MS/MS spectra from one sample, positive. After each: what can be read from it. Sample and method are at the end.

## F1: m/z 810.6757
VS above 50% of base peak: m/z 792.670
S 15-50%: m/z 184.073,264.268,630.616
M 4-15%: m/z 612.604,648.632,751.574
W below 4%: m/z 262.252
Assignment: Neutral losses: H2O to 792.670, C6H12O6 to 630.616. Assigned ions: 792.670 C48H90NO7+, 648.632 C42H82NO3+, 630.616 C42H80NO2+, 264.268 C18H34N+. Tentatively the lipid HexCer 42:2;O2 (C48H91NO8, [M+H]+). Eluted at 480 s.

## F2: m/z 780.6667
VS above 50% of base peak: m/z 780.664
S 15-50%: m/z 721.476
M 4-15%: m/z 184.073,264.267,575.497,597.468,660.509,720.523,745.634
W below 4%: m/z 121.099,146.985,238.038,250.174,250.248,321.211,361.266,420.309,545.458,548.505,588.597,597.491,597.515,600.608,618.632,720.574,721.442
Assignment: Neutral losses: H2O + NH3 to 745.634, C6H12O6 to 600.608. Eluted at 492 s.

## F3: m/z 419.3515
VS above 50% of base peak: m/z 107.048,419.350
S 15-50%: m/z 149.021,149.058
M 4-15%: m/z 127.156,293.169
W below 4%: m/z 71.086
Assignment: Composition C27H47O3+; not identified further. This scan alone may not settle the call. Eluted at 495 s.

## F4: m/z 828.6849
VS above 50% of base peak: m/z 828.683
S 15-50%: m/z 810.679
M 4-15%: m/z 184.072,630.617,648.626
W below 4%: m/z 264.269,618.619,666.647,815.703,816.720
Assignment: Neutral losses: H2O to 810.679, C6H12O6 to 648.626. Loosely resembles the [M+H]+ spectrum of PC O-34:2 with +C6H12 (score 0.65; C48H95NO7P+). Eluted at 496 s.

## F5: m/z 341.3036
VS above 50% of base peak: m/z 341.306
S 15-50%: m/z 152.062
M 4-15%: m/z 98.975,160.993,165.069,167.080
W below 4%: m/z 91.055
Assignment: Tentative composition C21H41O3+. Possibly formed in the source. Eluted at 511 s.

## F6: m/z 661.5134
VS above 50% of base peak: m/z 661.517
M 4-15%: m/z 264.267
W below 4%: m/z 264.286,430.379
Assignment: Tentative composition C39H74KO5+. Another ion of the same compound would help confirm this. Eluted at 512 s.

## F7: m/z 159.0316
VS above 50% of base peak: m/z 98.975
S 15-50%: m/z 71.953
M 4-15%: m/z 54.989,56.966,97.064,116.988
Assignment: Reads as inorganic or metal-containing ion. Eluted at 519 s.

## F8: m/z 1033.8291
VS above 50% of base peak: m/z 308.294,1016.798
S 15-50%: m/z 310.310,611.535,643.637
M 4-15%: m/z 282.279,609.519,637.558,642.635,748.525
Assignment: Peaks explained: 1016.798 C61H111NO8P+, 308.294 C20H38NO+. Tentative composition C61H114N2O8P+. Eluted at 523 s.
Possible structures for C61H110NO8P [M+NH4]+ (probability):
14% CCC=CCC=CCC=CCC=CCC=CCCCCCCCCCCCCCCCCCCCCCC(=O)OCC(O)COP(=O)(O)OCCNC(=O)CCCCCCCCCC=CCCCCCC
12% CCCCC=CCCCCCCCCCCCCOCC(COP(=O)(O)OCCNC(=O)CCCCCCCCCC=CCCCCCC)OC(=O)CCCC=CCC=CCC=CCC=CCCCCC
74% something else

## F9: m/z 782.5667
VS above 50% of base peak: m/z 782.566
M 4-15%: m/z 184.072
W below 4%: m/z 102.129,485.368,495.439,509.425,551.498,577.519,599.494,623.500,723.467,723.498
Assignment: Neutral losses: C3H9N to 723.498. Tentative composition C44H81NO8P+. Likely class: Glycerophospholipids. Eluted at 531 s.

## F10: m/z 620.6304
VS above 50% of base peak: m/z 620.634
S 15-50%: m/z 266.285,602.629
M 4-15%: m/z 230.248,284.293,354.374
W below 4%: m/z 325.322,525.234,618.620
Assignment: Fragments: 354.374 C23H48NO+, 266.285 C18H36N+, 230.248 C14H32NO+. Composition C41H82NO2+; not identified further. Likely class: Sphingolipids. Eluted at 532 s.
Possible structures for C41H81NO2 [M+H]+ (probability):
21% CCCCCCCCCCCCCC=CC(O)C(C)NC(=O)CCCCCCCCCCCCCCCCCCCCCC (in silico)
79% something else

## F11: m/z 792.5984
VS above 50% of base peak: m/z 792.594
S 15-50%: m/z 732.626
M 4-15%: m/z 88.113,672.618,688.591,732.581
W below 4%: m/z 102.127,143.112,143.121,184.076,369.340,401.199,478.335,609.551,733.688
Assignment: Neutral losses: C2H4O2 to 732.581. By mass alone: 88.113 C5H14N+. Eluted at 535 s.

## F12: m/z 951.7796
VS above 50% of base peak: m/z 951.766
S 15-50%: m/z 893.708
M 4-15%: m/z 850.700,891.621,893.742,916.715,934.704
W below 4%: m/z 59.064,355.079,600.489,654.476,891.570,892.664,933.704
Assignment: Tentative composition C59H103N2O7+. Another ion of the same compound would help confirm this. Eluted at 541 s.

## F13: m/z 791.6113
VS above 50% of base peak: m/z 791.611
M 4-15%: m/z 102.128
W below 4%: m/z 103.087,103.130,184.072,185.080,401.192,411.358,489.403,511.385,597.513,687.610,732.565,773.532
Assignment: Tentative composition C49H84NaO6+. Another ion of the same compound would help confirm this. Eluted at 553 s.

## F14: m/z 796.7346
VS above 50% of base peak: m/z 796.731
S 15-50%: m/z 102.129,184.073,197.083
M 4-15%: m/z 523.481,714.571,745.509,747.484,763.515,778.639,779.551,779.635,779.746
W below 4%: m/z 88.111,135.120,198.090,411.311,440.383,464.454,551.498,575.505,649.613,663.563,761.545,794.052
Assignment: By mass alone: 102.129 C6H16N+, 88.111 C5H14N+. Eluted at 571 s.

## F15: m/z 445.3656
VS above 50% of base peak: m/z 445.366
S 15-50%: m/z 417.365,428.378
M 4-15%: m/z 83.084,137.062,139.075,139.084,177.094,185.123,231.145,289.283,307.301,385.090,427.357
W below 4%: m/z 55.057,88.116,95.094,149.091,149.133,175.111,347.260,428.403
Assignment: Neutral losses: H2O to 427.357. Tentative composition C29H49O3+. This scan alone may not settle the call. Eluted at 580 s.

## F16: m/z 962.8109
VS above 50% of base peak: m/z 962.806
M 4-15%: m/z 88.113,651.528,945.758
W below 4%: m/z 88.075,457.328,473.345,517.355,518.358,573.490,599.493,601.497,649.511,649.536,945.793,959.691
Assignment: By mass alone: 88.113 C5H14N+, 88.075 C4H10NO+. Eluted at 584 s.

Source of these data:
Method: reversed phase LC-QTOF
Run type: pooled QC
Study: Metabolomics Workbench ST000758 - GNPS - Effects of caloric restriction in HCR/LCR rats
